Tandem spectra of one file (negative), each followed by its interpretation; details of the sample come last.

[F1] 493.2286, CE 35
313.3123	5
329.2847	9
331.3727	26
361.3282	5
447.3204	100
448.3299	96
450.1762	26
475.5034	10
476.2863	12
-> Best ion formula, uncertain: C22H37O12-. This scan alone may not settle the call. Much of the strong signal is not assigned to this ion. RT = 52.8 min

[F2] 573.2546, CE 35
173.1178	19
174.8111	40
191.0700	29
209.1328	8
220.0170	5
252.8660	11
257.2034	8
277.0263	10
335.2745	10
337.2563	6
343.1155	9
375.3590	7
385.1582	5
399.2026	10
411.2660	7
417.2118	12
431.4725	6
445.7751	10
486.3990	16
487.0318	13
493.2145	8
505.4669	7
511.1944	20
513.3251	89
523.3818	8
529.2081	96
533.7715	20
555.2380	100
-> Best ion formula, uncertain: C27H41O13-. Much of the strong signal is not assigned to this ion. RT = 53.3 min

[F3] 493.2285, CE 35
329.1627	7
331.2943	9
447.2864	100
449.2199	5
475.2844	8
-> Best ion formula, uncertain: C22H37O12-. This scan alone may not settle the call. Much of the strong signal is not assigned to this ion. RT = 53.0 min

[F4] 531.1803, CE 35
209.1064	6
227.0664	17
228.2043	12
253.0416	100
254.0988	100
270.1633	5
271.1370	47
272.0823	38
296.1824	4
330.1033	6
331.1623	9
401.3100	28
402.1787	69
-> No annotation. RT = 52.6 min

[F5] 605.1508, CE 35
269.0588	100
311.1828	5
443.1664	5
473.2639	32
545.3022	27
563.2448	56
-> Best ion formula, uncertain: C28H29O15-. This scan alone may not settle the call. Much of the strong signal is not assigned to this ion. RT = 53.2 min

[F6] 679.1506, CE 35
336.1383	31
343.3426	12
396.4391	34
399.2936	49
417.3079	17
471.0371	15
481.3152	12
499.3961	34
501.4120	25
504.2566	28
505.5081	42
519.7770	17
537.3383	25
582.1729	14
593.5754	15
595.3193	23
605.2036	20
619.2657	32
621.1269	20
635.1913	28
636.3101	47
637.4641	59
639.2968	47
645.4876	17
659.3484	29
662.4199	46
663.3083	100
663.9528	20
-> Best ion formula, uncertain: C30H31O18-. Much of the strong signal is not assigned to this ion. RT = 52.7 min

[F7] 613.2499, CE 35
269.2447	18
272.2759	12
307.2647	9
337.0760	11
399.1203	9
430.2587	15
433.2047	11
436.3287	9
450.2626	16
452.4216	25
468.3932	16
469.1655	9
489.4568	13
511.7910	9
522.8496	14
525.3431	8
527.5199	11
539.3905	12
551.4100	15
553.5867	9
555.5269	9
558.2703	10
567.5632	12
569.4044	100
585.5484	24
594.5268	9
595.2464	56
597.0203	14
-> Best ion formula, uncertain: C29H41O14-. Much of the strong signal is not assigned to this ion. RT = 52.9 min

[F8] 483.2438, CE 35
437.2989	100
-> Best ion formula, uncertain: C21H39O12-. Another ion of the same compound would help confirm this. Much of the strong signal is not assigned to this ion. RT = 53.4 min

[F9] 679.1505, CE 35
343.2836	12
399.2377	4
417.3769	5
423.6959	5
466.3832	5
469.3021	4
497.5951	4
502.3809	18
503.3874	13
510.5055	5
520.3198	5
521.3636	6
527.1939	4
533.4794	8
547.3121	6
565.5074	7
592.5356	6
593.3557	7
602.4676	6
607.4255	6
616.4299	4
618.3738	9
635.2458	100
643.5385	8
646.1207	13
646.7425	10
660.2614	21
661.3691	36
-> Best ion formula, uncertain: C30H31O18-. Much of the strong signal is not assigned to this ion. RT = 53.7 min

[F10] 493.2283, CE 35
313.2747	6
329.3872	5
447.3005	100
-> Best ion formula, uncertain: C22H37O12-. This scan alone may not settle the call. Much of the strong signal is not assigned to this ion. RT = 53.0 min

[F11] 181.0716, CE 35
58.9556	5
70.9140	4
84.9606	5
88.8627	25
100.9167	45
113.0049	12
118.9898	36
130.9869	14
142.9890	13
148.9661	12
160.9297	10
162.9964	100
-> Best ion formula, uncertain: C6H13O6-. Much of the strong signal is not assigned to this ion. The spectrum may be mixed. RT = 53.5 min

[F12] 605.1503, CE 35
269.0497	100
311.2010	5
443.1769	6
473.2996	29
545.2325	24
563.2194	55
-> Best ion formula, uncertain: C28H29O15-. This scan alone may not settle the call. Much of the strong signal is not assigned to this ion. RT = 52.6 min

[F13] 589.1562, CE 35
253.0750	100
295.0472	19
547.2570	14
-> Best ion formula, uncertain: C28H29O14-. Much of the strong signal is not assigned to this ion. RT = 53.3 min

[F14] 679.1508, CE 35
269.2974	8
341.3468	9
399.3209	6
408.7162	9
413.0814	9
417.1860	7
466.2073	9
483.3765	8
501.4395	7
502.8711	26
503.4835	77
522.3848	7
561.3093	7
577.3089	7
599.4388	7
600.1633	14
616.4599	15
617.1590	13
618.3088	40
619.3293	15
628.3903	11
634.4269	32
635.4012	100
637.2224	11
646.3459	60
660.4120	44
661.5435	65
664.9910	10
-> Best ion formula, uncertain: C30H31O18-. Much of the strong signal is not assigned to this ion. RT = 52.6 min

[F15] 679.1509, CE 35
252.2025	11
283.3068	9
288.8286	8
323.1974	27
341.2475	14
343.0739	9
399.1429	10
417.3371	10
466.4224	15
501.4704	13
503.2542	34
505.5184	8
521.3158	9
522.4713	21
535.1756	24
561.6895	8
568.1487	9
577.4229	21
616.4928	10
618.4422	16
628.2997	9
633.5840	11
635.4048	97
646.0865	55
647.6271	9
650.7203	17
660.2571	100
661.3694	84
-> Best ion formula, uncertain: C30H31O18-. Much of the strong signal is not assigned to this ion. RT = 53.2 min

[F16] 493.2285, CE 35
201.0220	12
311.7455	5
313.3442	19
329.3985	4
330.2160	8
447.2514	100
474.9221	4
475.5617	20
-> Best ion formula, uncertain: C22H37O12-. This scan alone may not settle the call. Much of the strong signal is not assigned to this ion. RT = 52.4 min

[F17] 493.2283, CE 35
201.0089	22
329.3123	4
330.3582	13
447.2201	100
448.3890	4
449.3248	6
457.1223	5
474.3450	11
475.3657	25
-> Best ion formula, uncertain: C22H37O12-. RT = 52.4 min

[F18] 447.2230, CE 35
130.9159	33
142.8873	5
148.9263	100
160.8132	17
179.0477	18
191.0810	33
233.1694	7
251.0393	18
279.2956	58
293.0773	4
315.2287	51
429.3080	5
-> Best ion formula, uncertain: C21H35O10-. This scan alone may not settle the call. Much of the strong signal is not assigned to this ion. RT = 52.8 min

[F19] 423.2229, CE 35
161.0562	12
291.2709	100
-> Best ion formula, uncertain: C19H35O10-. This scan alone may not settle the call. Much of the strong signal is not assigned to this ion. RT = 53.3 min

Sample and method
Listed for the study as a whole: Petroselinum crispum, blank sample
Mass spectrometer: LTQ-FT (Thermo Fisher Scientific)
Sample metadata: treatment: cultivation shelf grown; organism: Petroselinum crispum; tissue: shoot; cultivar: Paramount
Data set: LC-MS analysis of parsley
Accession: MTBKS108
